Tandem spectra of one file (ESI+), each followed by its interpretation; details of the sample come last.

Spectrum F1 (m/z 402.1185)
vs (> 50 %) at m/z 202.077 [C16H10+•].
s (15–50 %) at m/z 228.968, 377.665, 382.114.
Annotation: Best ion formula, uncertain: C20H20NO8+. Another ion of the same compound would help confirm this. Eluted at 3.1 min. CE 23.

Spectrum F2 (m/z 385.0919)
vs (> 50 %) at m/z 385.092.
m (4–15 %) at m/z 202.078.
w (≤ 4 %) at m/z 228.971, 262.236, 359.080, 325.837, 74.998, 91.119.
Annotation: Best ion formula, uncertain: C20H17O8+. A better scan would help confirm this. Eluted at 3.1 min. CE 23.

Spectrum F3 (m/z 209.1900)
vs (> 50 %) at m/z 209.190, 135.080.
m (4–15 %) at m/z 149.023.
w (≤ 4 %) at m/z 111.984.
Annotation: The ion is C14H25O+. A better scan would help confirm this. The spectrum may be mixed. Eluted at 3.1 min. CE 23.

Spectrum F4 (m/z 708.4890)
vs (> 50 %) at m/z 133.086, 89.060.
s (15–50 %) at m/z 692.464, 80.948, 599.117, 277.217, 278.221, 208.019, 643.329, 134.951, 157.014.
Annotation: The ion is C36H70NO12+. A better scan would help confirm this. Eluted at 3.1 min. CE 23.

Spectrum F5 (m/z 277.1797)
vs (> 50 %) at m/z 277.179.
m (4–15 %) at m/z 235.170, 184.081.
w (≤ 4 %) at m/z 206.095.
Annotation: The ion is C17H25O3+. A better scan would help confirm this. Eluted at 3.1 min. CE 23.

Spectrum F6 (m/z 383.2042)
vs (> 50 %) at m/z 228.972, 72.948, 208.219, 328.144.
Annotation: Best ion formula, uncertain: C18H32NaO7+. A better scan would help confirm this. Much of the strong signal is not assigned to this ion. Eluted at 3.1 min. CE 23.

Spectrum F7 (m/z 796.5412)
vs (> 50 %) at m/z 202.078 [C16H10+•].
s (15–50 %) at m/z 133.086 [C6H13O3+], 89.060 [C4H9O2+], 650.329, 546.328, 96.044 [C5H6NO+], 505.842.
Annotation: Best ion formula, uncertain: C40H78NO14+. A better scan would help confirm this. Eluted at 3.1 min. CE 23.
Possible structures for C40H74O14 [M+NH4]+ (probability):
  Triton X-100.13, CC(C)(C)CC(C)(C)c1ccc(OCCOCCOCCOCCOCCOCCOCCOCCOCCOCCOCCOCCOCCO)cc1 (0.09)
  CCCCCCCCc1ccc(OCCOCCOCCOCCOCCOCCOCCOCCOCCOCCOCCOCCOCCO)cc1 (0.03)
  something else (0.88)

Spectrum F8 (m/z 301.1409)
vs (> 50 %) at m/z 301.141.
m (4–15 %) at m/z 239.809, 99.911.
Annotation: Best ion formula, uncertain: C16H22NaO4+. A better scan would help confirm this. Eluted at 3.1 min. CE 23.

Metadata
Sample origin: Homo sapiens
Mass spectrometer: Thermo Orbitrap Exploris 240
Preparation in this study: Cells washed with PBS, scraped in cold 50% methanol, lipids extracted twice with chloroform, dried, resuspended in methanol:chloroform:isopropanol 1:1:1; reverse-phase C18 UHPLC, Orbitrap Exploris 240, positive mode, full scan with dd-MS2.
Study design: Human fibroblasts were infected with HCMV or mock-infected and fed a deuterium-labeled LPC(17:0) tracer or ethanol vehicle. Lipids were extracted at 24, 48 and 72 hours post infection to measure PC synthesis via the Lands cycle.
Strain: HFF-hTERT fibroblasts
Material: cultured fibroblast cells
Treatment: HCMV infection (TB40/E-GFP)
Time: 24 hours post infection
Project: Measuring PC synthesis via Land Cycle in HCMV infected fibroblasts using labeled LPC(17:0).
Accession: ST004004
